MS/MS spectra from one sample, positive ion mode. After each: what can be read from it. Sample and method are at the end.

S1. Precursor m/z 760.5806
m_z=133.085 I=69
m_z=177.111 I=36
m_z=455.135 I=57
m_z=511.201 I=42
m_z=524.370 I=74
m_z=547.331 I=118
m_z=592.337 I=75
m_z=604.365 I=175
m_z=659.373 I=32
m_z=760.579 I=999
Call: Ion formula probably C38H82NO13+. Eluted at 127 s.

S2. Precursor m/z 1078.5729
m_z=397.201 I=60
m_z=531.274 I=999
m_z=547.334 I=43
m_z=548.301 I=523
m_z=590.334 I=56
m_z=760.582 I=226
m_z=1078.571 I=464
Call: Ion formula probably C66H80NO12+. Another ion of the same compound would help confirm this. Much of the strong signal is not assigned to this ion. Eluted at 127 s.

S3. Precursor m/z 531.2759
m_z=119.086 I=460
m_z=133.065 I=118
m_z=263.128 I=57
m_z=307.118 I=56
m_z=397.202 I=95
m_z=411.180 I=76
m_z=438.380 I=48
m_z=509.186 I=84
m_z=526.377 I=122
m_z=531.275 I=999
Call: Ion formula probably C33H39O6+. Another ion of the same compound would help confirm this. Eluted at 129 s.
Assigned peaks: m/z 531.275 C33H39O6+ precursor; m/z 411.180 C24H27O6+; m/z 397.202 C24H29O5+; m/z 307.118 C16H19O6+; m/z 263.128 C15H19O4+; m/z 133.065 C9H9O+; m/z 119.086 C9H11+

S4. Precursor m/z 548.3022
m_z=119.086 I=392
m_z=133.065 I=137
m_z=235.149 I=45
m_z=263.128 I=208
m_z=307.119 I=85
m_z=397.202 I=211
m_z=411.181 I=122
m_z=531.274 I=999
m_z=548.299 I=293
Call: Likely formula C33H38O6 ([M+NH4]+, ion C33H42NO6+). Eluted at 129 s.
Assigned peaks: m/z 548.299 C33H42NO6+ precursor; m/z 531.274 C33H39O6+ loss of NH3; m/z 411.181 C24H27O6+; m/z 397.202 C24H29O5+; m/z 307.119 C16H19O6+; m/z 263.128 C15H19O4+; m/z 235.149 C18H19+; m/z 133.065 C9H9O+; m/z 119.086 C9H11+

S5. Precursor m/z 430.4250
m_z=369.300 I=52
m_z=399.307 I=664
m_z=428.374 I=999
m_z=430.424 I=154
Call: Ion formula probably C26H56NO3+. This scan alone may not settle the call. Much of the strong signal is not assigned to this ion. Eluted at 131 s.

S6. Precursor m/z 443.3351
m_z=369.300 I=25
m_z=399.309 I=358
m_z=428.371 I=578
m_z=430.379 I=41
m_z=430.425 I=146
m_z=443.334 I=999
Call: Composition C23H48NaO6+; not identified further. Another ion of the same compound would help confirm this. Eluted at 131 s.

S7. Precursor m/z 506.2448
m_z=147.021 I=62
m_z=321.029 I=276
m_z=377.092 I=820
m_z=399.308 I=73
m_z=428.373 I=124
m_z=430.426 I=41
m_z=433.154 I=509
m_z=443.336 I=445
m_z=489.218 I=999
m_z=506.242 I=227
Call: Likely formula C23H38O7P2 ([M+NH4]+, ion C23H42NO7P2+). Eluted at 131 s.
Assigned peaks: m/z 506.242 C23H42NO7P2+ precursor; m/z 489.218 C23H39O7P2+ loss of NH3; m/z 433.154 C19H31O7P2+ loss of C4H11N; m/z 377.092 C15H23O7P2+; m/z 321.029 C11H15O7P2+; m/z 147.021 C5H8O3P+
Possible structures for C23H38O7P2 [M+NH4]+ (probability): CC(C)(C)c1cc(C(C)(C)C)c(OP2OCC3(CO2)COP(=O)(O)OC3)c(C(C)(C)C)c1 (in silico) (18%); something else (82%)

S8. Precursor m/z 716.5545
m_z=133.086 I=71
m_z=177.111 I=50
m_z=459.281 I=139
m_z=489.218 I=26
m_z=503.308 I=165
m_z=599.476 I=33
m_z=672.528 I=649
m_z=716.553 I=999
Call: Ion formula probably C36H78NO12+. Eluted at 132 s.

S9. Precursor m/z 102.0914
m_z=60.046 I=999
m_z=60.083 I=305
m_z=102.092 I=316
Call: Ion formula probably C5H12NO+. Much of the strong signal is not assigned to this ion. Eluted at 132 s.

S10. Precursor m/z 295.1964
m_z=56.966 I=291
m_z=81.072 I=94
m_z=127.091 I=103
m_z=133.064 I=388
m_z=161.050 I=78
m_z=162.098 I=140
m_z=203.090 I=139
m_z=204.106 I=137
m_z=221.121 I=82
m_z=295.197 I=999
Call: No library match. No confident formula. Eluted at 133 s.

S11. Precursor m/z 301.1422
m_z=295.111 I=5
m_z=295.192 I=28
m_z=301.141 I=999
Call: Ion formula probably C16H22NaO4+. This scan alone may not settle the call. Eluted at 133 s.

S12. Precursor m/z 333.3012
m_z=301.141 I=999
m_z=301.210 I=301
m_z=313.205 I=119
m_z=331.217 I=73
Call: Composition C19H41O4+; not identified further. Another ion of the same compound would help confirm this. Much of the strong signal is not assigned to this ion. Eluted at 133 s.

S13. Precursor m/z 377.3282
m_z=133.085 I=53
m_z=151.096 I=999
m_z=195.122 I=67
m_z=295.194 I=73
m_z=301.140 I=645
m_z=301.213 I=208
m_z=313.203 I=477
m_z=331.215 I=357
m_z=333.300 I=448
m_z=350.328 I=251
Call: Ion formula probably C21H45O5+. This scan alone may not settle the call. Eluted at 133 s.

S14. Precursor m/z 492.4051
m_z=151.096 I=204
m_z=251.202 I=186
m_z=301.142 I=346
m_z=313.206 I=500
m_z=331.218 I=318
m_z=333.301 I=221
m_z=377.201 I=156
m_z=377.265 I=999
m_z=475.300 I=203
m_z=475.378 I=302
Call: Ion formula probably C30H54NO4+. This spectrum alone may not be enough to confirm it. Eluted at 133 s.

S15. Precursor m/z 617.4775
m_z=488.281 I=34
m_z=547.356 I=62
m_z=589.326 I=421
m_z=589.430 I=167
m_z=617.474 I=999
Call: Ion formula probably C36H66NaO6+. Another ion of the same compound would help confirm this. Eluted at 134 s.

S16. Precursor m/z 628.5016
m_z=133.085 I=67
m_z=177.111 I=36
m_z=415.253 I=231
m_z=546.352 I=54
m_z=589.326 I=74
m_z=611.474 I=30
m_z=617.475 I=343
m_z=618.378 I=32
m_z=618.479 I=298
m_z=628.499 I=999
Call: Likely formula C32H66O10 ([M+NH4]+, ion C32H70NO10+). Eluted at 134 s.

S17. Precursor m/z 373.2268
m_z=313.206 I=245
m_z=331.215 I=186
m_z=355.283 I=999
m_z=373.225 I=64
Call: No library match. No confident formula. Neutral losses: C2H2O to 331.215, C2H4O2 to 313.206. Eluted at 135 s.

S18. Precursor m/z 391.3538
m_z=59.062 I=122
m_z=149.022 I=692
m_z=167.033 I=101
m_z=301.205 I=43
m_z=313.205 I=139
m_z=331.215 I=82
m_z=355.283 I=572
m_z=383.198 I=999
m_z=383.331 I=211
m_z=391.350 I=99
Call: Composition C21H47N2O4+; not identified further. Another ion of the same compound would help confirm this. Much of the strong signal is not assigned to this ion. Eluted at 136 s.

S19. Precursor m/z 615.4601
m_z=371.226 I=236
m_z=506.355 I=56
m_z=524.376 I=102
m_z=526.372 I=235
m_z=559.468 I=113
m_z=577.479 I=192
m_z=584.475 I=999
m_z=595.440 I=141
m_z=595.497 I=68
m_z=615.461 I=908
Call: Ion formula probably C36H64NaO6+. Another ion of the same compound would help confirm this. Much of the strong signal is not assigned to this ion. Eluted at 137 s.

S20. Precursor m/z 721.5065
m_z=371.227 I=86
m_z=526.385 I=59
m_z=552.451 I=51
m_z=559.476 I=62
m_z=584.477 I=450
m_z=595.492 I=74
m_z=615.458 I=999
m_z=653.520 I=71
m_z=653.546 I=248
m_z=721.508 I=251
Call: Ion formula probably C36H74NaO12+. Another ion of the same compound would help confirm this. Much of the strong signal is not assigned to this ion. Eluted at 137 s.

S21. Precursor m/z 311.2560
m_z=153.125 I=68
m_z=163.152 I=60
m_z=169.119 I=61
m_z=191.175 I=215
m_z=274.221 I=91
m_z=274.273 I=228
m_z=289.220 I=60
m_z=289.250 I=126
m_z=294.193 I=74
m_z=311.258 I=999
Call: Composition C17H36NaO3+; not identified further. Another ion of the same compound would help confirm this. Eluted at 138 s.

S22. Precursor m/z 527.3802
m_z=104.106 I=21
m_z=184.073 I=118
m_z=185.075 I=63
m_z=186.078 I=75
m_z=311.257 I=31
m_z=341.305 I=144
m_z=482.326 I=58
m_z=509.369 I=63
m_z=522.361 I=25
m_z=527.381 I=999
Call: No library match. Candidate ion formulas, none certain: C25H56N2O7P+ 0.11. Neutral losses: H2O to 509.369. By mass alone: 104.106 C5H14NO+. Eluted at 138 s.

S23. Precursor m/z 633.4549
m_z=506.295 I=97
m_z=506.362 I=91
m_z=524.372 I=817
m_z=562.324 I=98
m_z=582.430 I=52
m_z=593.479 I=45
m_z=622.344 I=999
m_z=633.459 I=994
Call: Ion formula probably C32H66NaO10+. Another ion of the same compound would help confirm this. Much of the strong signal is not assigned to this ion. Eluted at 139 s.

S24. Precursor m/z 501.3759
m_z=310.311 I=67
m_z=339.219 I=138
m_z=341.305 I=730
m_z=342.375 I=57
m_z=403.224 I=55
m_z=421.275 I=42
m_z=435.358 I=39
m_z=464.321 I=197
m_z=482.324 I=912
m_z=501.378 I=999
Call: Ion formula probably C26H54NaO7+. This scan alone may not settle the call. Eluted at 151 s.

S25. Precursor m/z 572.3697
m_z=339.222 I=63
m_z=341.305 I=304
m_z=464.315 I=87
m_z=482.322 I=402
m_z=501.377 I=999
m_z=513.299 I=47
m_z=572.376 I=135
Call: Ion formula probably C28H56NNaO7P+. Another ion of the same compound would help confirm this. Eluted at 152 s.

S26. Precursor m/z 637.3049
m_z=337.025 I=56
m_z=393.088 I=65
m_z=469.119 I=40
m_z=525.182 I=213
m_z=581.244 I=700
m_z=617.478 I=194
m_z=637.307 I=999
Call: Ion formula probably C33H51O8P2+. Another ion of the same compound would help confirm this. Eluted at 152 s.
Assigned peaks: m/z 637.307 C33H51O8P2+ precursor; m/z 581.244 C29H43O8P2+ loss of C4H8; m/z 525.182 C25H35O8P2+; m/z 469.119 C21H27O8P2+; m/z 393.088 C15H23O8P2+

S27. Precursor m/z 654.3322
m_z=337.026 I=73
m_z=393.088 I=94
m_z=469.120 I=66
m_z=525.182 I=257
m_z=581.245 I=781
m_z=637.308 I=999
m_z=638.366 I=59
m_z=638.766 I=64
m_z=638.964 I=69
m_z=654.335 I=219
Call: Tentatively CC(C)(C)c1ccc(OP2(=O)OCC3(CO2)COP(=O)(Oc2ccc(C(C)(C)C)cc2C(C)(C)C)OC3)c(C(C)(C)C)c1 (C33H50O8P2, [M+NH4]+). Eluted at 152 s.
Assigned peaks: m/z 654.335 C33H54NO8P2+ precursor; m/z 637.308 C33H51O8P2+ loss of NH3; m/z 581.245 C29H43O8P2+ loss of C4H11N; m/z 525.182 C25H35O8P2+; m/z 469.120 C21H27O8P2+
Possible structures for C33H50O8P2 [M+NH4]+ (probability): CC(C)(C)c1ccc(OP2(=O)OCC3(CO2)COP(=O)(Oc2ccc(C(C)(C)C)cc2C(C)(C)C)OC3)c(C(C)(C)C)c1 (63%); something else (37%)

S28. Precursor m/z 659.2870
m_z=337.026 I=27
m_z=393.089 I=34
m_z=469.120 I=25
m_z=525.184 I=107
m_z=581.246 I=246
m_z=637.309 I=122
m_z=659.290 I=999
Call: Ion formula probably C33H50NaO8P2+. Eluted at 152 s.
Assigned peaks: m/z 659.290 C33H50NaO8P2+ precursor; m/z 581.246 C29H43O8P2+ loss of C4H7Na; m/z 469.120 C21H27O8P2+
Possible structures for C33H50O8P2 [M+Na]+ (probability): CC(C)(C)c1ccc(OP2(=O)OCC3(CO2)COP(=O)(Oc2ccc(C(C)(C)C)cc2C(C)(C)C)OC3)c(C(C)(C)C)c1 (48%); something else (52%)

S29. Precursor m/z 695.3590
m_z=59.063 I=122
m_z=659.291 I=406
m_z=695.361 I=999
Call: Ion formula probably C35H57N2O8P2+. Another ion of the same compound would help confirm this. Eluted at 152 s.

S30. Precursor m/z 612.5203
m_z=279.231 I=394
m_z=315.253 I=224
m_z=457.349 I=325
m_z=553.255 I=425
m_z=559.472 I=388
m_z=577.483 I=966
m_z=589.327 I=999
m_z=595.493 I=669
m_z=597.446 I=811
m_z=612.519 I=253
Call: Likely formula C36H66O6 ([M+NH4]+, ion C36H70NO6+). Eluted at 154 s.
Assigned peaks: m/z 612.519 C36H70NO6+ precursor; m/z 595.493 C36H67O6+ loss of NH3; m/z 577.483 C36H65O5+ loss of H2O + NH3; m/z 559.472 C36H63O4+ loss of 2 H2O + NH3; m/z 457.349 C26H49O6+; m/z 315.253 C18H35O4+; m/z 279.231 C18H31O2+

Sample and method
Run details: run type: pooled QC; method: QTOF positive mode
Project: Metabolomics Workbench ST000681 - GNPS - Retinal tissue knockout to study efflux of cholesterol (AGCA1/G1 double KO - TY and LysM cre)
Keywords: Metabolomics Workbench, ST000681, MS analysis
